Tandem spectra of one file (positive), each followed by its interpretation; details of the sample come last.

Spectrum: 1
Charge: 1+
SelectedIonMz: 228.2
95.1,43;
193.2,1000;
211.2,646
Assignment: Best ion formula, uncertain: C13H26NO2+. A better scan would help confirm this. Observed at 32.9 min. CE 35.

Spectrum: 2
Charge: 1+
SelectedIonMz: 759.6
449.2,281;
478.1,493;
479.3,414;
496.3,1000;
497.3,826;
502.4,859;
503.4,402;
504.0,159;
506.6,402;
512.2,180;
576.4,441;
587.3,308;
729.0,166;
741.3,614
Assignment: Best ion formula, uncertain: C42H81NO8P+. What was isolated is the M+1 isotope of that ion. Observed at 33.4 min. CE 35.

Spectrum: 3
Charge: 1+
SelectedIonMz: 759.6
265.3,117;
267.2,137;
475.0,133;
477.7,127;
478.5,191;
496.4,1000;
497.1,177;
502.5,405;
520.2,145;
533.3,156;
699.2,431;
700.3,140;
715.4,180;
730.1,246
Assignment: Best ion formula, uncertain: C42H81NO8P+. What was isolated is the M+1 isotope of that ion. Observed at 32.9 min. CE 35.

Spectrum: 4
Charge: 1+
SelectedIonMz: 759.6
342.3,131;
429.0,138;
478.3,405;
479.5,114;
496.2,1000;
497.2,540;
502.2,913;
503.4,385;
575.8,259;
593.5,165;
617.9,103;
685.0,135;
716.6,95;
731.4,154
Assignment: Best ion formula, uncertain: C42H81NO8P+. What was isolated is the M+1 isotope of that ion. Observed at 33.3 min. CE 35.

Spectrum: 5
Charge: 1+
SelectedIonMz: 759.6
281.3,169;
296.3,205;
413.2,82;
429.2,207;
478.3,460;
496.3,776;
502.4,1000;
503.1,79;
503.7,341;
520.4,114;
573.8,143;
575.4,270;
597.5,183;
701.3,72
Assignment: Best ion formula, uncertain: C42H81NO8P+. What was isolated is the M+1 isotope of that ion. Observed at 33.1 min. CE 35.

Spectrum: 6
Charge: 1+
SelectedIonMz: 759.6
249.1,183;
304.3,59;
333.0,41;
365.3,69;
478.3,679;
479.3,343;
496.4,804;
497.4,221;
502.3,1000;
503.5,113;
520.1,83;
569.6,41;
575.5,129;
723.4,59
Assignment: Best ion formula, uncertain: C42H81NO8P+. What was isolated is the M+1 isotope of that ion. Observed at 33.2 min. CE 35.

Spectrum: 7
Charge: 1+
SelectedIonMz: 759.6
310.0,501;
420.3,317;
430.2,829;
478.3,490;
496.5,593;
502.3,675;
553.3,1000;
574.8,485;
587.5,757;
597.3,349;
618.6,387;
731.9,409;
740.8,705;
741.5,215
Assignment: Best ion formula, uncertain: C42H81NO8P+. What was isolated is the M+1 isotope of that ion. Observed at 33.4 min. CE 35.

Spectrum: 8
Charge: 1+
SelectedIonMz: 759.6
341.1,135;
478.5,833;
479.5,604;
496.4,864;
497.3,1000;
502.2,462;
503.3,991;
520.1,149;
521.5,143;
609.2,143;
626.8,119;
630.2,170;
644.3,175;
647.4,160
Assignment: Best ion formula, uncertain: C42H81NO8P+. What was isolated is the M+1 isotope of that ion. Observed at 33.0 min. CE 35.

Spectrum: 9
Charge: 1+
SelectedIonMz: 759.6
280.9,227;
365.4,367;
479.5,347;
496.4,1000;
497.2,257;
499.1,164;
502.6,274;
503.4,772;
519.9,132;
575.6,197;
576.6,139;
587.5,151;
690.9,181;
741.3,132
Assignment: Best ion formula, uncertain: C42H81NO8P+. What was isolated is the M+1 isotope of that ion. Observed at 33.1 min. CE 35.

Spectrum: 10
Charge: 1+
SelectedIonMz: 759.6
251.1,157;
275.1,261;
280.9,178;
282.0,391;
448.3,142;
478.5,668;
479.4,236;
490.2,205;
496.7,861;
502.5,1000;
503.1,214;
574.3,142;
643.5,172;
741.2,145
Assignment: Best ion formula, uncertain: C42H81NO8P+. What was isolated is the M+1 isotope of that ion. Observed at 33.1 min. CE 35.

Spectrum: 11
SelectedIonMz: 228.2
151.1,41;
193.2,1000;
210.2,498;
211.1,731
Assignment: Best ion formula, uncertain: C13H26NO2+. A better scan would help confirm this. Observed at 32.9 min. CE 35.

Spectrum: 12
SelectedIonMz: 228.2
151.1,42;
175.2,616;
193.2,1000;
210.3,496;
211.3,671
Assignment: Best ion formula, uncertain: C13H26NO2+. A better scan would help confirm this. Observed at 33.1 min. CE 35.

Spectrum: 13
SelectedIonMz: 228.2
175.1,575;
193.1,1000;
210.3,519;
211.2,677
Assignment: Ion formula C13H26NO2+; adduct and structure open. A better scan would help confirm this. Observed at 32.8 min. CE 35.

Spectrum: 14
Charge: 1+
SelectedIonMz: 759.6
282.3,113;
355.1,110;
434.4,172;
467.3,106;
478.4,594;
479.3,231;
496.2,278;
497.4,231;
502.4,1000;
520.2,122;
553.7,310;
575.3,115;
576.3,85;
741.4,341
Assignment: Best ion formula, uncertain: C42H81NO8P+. What was isolated is the M+1 isotope of that ion. Observed at 33.0 min. CE 35.

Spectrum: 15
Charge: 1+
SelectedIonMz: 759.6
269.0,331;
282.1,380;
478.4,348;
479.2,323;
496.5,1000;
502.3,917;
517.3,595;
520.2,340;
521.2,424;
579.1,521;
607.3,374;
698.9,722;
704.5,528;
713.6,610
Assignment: Best ion formula, uncertain: C42H81NO8P+. What was isolated is the M+1 isotope of that ion. Observed at 33.0 min. CE 35.

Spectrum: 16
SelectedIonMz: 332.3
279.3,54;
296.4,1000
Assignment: Ion formula C19H42NO3+; adduct and structure open. A better scan would help confirm this. Observed at 33.0 min. CE 35.

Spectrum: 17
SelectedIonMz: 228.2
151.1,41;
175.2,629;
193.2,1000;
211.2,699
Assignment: Ion formula C13H26NO2+; adduct and structure open. A better scan would help confirm this. Observed at 33.0 min. CE 35.

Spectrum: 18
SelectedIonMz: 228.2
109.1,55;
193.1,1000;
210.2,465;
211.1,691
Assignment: Ion formula C13H26NO2+; adduct and structure open. A better scan would help confirm this. Observed at 33.0 min. CE 35.

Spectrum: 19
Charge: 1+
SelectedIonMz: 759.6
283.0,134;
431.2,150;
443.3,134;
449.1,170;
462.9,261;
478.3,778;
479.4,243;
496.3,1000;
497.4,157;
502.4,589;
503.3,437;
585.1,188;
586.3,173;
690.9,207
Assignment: Best ion formula, uncertain: C42H81NO8P+. What was isolated is the M+1 isotope of that ion. Observed at 32.9 min. CE 35.

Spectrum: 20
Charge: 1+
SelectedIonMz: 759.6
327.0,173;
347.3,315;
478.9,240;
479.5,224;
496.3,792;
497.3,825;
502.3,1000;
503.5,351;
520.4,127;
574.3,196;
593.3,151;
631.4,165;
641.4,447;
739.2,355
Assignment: Best ion formula, uncertain: C42H81NO8P+. Observed at 33.3 min. CE 35.

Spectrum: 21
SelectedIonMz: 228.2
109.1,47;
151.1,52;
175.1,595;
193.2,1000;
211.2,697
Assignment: Best ion formula, uncertain: C13H26NO2+. Observed at 33.0 min. CE 35.

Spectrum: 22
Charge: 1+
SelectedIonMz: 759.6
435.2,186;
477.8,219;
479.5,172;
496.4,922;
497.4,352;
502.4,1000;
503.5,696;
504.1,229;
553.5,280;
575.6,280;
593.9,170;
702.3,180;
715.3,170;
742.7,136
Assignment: Best ion formula, uncertain: C42H81NO8P+. What was isolated is the M+1 isotope of that ion. Observed at 33.5 min. CE 35.

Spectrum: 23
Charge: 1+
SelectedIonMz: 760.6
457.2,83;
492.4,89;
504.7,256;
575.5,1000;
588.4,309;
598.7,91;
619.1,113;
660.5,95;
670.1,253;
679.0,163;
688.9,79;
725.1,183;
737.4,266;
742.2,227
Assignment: Best ion formula, uncertain: C42H81NO8P+. What was isolated is the M+2 isotope of that ion. Observed at 33.5 min. CE 35.

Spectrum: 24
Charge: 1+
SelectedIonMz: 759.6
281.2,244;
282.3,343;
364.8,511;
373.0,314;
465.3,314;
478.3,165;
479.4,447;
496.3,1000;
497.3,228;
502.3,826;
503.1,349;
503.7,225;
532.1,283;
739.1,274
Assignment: Best ion formula, uncertain: C42H81NO8P+. What was isolated is the M+1 isotope of that ion. Observed at 33.2 min. CE 35.

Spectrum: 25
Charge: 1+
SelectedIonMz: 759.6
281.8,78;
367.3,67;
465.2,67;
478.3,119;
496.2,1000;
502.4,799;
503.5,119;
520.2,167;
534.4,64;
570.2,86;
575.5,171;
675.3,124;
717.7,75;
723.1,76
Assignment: Best ion formula, uncertain: C42H81NO8P+. What was isolated is the M+1 isotope of that ion. Observed at 33.3 min. CE 35.

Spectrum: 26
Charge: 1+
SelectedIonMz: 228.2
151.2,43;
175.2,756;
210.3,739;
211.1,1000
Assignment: Ion formula C13H26NO2+; adduct and structure open. A better scan would help confirm this. Observed at 32.9 min. CE 35.

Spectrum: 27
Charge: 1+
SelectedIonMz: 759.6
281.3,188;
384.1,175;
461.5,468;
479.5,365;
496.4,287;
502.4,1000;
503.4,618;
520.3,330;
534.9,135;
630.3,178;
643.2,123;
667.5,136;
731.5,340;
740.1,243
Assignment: Best ion formula, uncertain: C42H81NO8P+. What was isolated is the M+1 isotope of that ion. Observed at 33.2 min. CE 35.

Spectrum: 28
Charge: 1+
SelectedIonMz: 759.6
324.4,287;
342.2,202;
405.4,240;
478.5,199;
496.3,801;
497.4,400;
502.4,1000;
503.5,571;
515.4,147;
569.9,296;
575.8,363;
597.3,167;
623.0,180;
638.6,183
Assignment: Best ion formula, uncertain: C42H81NO8P+. What was isolated is the M+1 isotope of that ion. Observed at 33.5 min. CE 35.

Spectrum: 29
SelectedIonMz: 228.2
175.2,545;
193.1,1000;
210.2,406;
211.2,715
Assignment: Best ion formula, uncertain: C13H26NO2+. Observed at 33.1 min. CE 35.

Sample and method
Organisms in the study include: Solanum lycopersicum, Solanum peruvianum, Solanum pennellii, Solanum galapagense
MS platform: LTQ-FT (Thermo Fisher Scientific)
Sample metadata: tissue: fruit; cultivar: LA3858; organism: Solanum peruvianum
Dataset: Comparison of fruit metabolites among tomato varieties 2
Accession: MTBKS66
